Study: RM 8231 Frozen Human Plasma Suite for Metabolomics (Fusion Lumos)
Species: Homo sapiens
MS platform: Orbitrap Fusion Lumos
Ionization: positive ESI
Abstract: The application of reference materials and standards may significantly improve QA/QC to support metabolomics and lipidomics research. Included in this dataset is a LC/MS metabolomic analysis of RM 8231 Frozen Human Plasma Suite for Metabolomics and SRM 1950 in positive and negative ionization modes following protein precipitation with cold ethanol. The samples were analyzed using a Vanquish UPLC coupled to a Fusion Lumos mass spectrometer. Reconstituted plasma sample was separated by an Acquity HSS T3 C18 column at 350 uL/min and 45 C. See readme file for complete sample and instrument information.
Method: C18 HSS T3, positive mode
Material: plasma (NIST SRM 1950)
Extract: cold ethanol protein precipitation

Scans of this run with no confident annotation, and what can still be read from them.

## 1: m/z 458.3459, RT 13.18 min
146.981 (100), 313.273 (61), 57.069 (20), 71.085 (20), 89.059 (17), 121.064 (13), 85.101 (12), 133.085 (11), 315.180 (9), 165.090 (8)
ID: Best ion formula, uncertain: C25H48NO6+. The call may need more than this one scan.
Chance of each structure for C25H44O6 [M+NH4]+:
- CCCCCCCCCc1ccc(OCCOCCOCCOCCOCCO)cc1, p=0.12
- something else, p=0.88

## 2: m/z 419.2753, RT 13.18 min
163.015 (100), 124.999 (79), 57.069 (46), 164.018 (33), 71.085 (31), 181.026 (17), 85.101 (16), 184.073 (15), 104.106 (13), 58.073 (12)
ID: Low-mass fragments fit 85.101 C6H13+, 71.085 C5H11+, 57.069 C4H9+. No confident formula. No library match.

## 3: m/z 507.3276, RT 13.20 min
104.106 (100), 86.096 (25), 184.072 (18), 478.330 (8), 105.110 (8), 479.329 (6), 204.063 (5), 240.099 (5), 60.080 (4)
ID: Low-mass fragments fit 104.106 C5H14NO+, 86.096 C5H12N+. No confident formula. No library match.
